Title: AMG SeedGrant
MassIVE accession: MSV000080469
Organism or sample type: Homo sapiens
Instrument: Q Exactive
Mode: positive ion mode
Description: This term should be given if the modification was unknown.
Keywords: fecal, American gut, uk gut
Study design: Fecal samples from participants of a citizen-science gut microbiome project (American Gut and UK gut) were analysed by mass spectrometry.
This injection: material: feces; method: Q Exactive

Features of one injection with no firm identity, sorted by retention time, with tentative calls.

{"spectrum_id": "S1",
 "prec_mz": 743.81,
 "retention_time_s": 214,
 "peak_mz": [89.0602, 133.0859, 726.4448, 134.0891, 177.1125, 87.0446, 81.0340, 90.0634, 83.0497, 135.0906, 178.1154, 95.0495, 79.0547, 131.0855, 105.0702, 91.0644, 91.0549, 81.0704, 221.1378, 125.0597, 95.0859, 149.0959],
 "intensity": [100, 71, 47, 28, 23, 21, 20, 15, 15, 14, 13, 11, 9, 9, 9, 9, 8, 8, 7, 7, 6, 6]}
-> By mass alone: 133.0859 C6H13O3+, 89.0602 C4H9O2+, 87.0446 C4H7O2+. Possible markers: 133.0859 (polyethylene glycol unit), 89.0602 (polyethylene glycol unit). No formula scored well. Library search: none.

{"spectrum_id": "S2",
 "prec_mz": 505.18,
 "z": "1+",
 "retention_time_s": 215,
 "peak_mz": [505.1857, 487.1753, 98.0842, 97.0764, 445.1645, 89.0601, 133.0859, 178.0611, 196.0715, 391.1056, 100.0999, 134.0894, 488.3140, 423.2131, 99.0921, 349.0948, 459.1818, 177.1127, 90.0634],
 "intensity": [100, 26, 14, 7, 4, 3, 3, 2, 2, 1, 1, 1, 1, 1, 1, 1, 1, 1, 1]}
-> By mass alone: 133.0859 C6H13O3+, 97.0764 C5H9N2+, 89.0601 C4H9O2+. No formula scored well. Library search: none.

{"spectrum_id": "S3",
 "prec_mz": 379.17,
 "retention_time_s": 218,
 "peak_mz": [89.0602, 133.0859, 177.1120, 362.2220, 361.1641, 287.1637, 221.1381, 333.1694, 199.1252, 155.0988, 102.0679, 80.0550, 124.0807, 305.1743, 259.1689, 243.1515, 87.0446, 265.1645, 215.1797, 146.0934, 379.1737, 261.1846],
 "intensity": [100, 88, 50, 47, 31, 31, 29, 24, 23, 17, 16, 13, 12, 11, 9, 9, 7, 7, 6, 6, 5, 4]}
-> By mass alone: 133.0859 C6H13O3+, 89.0602 C4H9O2+, 87.0446 C4H7O2+. Possible markers: 133.0859 (polyethylene glycol unit), 89.0602 (polyethylene glycol unit). No formula scored well. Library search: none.

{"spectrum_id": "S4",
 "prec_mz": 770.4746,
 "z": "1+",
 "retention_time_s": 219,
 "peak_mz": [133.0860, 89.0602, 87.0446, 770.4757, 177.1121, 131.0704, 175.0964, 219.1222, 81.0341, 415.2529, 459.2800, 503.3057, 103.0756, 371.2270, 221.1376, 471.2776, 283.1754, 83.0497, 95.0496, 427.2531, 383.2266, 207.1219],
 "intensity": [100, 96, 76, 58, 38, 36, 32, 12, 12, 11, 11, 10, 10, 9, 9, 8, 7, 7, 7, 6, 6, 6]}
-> By mass alone: 133.0860 C6H13O3+, 89.0602 C4H9O2+, 87.0446 C4H7O2+. Possible markers: 133.0860 (polyethylene glycol unit), 89.0602 (polyethylene glycol unit). No formula scored well. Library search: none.

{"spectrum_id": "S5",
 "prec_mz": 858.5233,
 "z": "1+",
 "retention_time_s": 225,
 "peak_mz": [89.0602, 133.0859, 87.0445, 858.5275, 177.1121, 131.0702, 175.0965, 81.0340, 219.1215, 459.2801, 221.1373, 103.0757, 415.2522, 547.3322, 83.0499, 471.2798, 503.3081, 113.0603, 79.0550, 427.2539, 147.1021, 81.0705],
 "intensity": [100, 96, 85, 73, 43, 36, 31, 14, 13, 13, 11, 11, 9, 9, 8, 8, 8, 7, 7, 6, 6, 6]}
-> By mass alone: 133.0859 C6H13O3+, 89.0602 C4H9O2+, 87.0445 C4H7O2+. Possible markers: 133.0859 (polyethylene glycol unit), 89.0602 (polyethylene glycol unit). No formula scored well. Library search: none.

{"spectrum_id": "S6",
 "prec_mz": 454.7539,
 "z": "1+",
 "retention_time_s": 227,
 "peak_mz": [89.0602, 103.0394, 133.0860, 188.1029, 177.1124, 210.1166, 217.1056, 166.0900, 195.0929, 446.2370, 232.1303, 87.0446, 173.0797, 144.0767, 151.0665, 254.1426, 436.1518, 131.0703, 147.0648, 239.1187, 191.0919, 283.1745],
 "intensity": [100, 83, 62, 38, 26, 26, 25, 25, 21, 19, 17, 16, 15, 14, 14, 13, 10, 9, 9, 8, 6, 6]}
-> By mass alone: 133.0860 C6H13O3+, 103.0394 C4H7O3+, 89.0602 C4H9O2+. Possible markers: 133.0860 (polyethylene glycol unit), 89.0602 (polyethylene glycol unit). No formula scored well. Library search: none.

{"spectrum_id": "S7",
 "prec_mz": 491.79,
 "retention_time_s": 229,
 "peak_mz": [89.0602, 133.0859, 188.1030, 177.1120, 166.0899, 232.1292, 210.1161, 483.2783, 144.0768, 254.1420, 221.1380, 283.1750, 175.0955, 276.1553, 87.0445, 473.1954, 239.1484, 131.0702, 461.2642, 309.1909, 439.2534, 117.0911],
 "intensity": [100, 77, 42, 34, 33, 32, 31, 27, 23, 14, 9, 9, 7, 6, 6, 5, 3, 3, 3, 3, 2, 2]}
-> By mass alone: 144.0768 C5H10N3O2+, 133.0859 C6H13O3+, 89.0602 C4H9O2+. Possible markers: 133.0859 (polyethylene glycol unit), 89.0602 (polyethylene glycol unit). No formula scored well. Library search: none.

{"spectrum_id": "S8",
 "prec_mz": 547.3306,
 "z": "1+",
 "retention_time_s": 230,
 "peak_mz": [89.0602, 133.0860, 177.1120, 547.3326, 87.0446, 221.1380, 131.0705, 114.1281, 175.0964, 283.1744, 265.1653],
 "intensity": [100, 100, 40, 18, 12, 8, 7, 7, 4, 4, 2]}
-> By mass alone: 133.0860 C6H13O3+, 89.0602 C4H9O2+, 87.0446 C4H7O2+. Possible markers: 133.0860 (polyethylene glycol unit), 89.0602 (polyethylene glycol unit). No formula scored well. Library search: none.

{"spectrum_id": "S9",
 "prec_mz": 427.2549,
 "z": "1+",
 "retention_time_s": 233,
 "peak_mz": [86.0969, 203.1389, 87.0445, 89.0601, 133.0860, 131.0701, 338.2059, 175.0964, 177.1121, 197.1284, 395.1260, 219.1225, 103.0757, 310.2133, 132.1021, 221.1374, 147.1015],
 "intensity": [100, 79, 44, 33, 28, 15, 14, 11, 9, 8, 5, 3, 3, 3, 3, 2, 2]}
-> By mass alone: 89.0601 C4H9O2+, 87.0445 C4H7O2+, 86.0969 C5H12N+. Possible markers: 89.0601 (polyethylene glycol unit), 86.0969 (leucine or isoleucine immonium). No formula scored well. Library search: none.

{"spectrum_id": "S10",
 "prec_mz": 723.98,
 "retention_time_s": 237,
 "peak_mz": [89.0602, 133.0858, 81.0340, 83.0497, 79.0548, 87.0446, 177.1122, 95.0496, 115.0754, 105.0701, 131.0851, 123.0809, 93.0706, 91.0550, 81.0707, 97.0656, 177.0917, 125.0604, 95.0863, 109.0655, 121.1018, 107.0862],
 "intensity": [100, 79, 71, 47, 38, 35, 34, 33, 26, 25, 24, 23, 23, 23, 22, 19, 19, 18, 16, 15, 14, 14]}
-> By mass alone: 133.0858 C6H13O3+, 89.0602 C4H9O2+, 81.0340 C5H5O+. Possible markers: 133.0858 (polyethylene glycol unit), 89.0602 (polyethylene glycol unit). No formula scored well. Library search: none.

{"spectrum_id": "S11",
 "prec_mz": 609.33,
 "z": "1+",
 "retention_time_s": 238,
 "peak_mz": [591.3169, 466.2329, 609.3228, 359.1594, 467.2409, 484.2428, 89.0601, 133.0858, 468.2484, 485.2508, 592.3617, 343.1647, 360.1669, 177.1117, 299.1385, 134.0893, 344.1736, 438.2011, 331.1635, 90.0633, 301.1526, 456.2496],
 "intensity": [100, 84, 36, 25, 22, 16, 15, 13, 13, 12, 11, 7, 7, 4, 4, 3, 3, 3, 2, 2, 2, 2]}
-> By mass alone: 133.0858 C6H13O3+, 89.0601 C4H9O2+. No formula scored well. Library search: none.

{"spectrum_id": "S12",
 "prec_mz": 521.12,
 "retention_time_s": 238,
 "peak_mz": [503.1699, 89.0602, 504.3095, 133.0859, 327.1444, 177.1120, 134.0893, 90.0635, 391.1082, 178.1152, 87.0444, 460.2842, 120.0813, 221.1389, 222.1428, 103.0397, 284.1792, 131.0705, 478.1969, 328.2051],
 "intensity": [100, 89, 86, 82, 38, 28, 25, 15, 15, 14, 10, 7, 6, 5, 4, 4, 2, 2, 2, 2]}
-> By mass alone: 133.0859 C6H13O3+, 89.0602 C4H9O2+, 87.0444 C4H7O2+. Possible markers: 133.0859 (polyethylene glycol unit), 89.0602 (polyethylene glycol unit). No formula scored well. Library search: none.

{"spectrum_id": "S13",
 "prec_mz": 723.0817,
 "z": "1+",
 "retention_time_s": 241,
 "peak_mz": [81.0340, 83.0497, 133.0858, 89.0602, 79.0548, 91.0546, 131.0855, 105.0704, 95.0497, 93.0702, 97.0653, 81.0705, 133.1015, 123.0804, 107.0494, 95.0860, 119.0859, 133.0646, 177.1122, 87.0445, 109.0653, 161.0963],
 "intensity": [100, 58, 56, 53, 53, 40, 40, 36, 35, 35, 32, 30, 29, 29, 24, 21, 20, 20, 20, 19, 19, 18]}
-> By mass alone: 133.0858 C6H13O3+, 83.0497 C5H7O+, 81.0340 C5H5O+. Possible markers: 133.0858 (polyethylene glycol unit). No formula scored well. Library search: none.

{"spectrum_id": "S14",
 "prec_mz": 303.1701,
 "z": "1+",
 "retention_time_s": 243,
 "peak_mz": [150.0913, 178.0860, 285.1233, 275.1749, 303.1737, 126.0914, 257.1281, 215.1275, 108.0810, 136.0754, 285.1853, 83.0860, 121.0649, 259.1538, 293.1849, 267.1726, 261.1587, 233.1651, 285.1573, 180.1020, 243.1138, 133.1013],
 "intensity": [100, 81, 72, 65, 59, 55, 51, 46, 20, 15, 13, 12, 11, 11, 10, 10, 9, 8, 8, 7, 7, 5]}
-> By mass alone: 150.0913 C9H12NO+, 126.0914 C7H12NO+, 108.0810 C7H10N+. No formula scored well. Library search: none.

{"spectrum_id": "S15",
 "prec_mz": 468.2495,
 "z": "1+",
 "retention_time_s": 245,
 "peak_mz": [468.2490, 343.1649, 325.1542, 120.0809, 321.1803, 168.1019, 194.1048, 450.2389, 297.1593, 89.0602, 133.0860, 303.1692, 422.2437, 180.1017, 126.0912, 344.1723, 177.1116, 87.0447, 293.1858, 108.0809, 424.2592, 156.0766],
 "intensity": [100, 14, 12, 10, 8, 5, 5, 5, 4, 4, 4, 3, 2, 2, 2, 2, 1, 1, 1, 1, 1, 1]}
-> By mass alone: 133.0860 C6H13O3+, 120.0809 C8H10N+, 89.0602 C4H9O2+. Possible markers: 133.0860 (polyethylene glycol unit), 120.0809 (phenylalanine immonium), 89.0602 (polyethylene glycol unit). No formula scored well. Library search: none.

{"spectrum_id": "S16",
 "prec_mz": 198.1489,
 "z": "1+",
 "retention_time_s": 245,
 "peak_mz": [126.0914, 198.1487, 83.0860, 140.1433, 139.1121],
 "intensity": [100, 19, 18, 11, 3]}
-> By mass alone: 140.1433 C9H18N+, 126.0914 C7H12NO+, 83.0860 C6H11+. No formula scored well. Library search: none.

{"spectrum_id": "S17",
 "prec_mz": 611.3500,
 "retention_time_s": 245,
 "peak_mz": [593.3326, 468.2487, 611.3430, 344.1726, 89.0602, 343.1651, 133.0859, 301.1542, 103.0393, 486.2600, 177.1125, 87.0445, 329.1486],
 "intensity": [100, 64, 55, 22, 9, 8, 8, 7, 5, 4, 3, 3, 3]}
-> By mass alone: 133.0859 C6H13O3+, 89.0602 C4H9O2+. No formula scored well. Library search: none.

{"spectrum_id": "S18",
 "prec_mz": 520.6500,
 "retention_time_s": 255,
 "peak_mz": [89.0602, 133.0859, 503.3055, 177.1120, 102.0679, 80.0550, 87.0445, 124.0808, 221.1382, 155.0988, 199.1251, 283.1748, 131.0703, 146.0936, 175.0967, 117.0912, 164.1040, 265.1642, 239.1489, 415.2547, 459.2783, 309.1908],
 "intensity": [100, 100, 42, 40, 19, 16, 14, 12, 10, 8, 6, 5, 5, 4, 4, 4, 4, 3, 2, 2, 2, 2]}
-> By mass alone: 133.0859 C6H13O3+, 89.0602 C4H9O2+, 87.0445 C4H7O2+. Possible markers: 133.0859 (polyethylene glycol unit), 89.0602 (polyethylene glycol unit). No formula scored well. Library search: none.

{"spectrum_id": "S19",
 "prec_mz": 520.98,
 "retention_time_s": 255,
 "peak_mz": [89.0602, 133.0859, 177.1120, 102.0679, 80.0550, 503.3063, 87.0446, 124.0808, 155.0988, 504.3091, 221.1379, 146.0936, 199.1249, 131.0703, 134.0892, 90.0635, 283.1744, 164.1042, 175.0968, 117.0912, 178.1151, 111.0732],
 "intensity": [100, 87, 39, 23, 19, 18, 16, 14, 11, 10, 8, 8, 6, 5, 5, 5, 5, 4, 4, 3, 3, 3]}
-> By mass alone: 133.0859 C6H13O3+, 89.0602 C4H9O2+, 87.0446 C4H7O2+. Possible markers: 133.0859 (polyethylene glycol unit), 89.0602 (polyethylene glycol unit). No formula scored well. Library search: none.

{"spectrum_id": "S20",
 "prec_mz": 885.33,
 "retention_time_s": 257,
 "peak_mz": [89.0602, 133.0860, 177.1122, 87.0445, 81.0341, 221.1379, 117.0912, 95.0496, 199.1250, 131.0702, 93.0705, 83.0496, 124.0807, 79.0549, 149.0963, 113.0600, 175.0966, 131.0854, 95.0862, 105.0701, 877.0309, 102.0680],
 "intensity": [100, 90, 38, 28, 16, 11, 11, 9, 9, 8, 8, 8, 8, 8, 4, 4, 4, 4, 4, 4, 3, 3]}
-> By mass alone: 133.0860 C6H13O3+, 89.0602 C4H9O2+, 87.0445 C4H7O2+. Possible markers: 133.0860 (polyethylene glycol unit), 89.0602 (polyethylene glycol unit). No formula scored well. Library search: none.

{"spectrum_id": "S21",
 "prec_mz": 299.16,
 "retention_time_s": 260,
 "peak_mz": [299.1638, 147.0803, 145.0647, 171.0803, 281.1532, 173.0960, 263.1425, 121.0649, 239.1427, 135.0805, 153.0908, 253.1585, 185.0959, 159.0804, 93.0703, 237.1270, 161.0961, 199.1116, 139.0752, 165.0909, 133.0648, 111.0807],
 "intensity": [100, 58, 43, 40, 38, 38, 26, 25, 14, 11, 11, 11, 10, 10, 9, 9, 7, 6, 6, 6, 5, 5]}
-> By mass alone: 135.0805 C9H11O+, 121.0649 C8H9O+, 93.0703 C7H9+. No formula scored well. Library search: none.

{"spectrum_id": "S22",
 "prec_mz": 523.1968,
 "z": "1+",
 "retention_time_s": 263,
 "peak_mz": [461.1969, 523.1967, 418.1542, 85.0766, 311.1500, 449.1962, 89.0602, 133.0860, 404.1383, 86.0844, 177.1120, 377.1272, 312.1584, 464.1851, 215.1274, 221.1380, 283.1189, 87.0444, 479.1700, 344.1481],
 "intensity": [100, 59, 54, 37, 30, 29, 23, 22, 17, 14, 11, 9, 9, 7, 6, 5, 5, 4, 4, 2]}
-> By mass alone: 133.0860 C6H13O3+, 89.0602 C4H9O2+, 85.0766 C4H9N2+. Possible markers: 133.0860 (polyethylene glycol unit), 89.0602 (polyethylene glycol unit). No formula scored well. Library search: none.
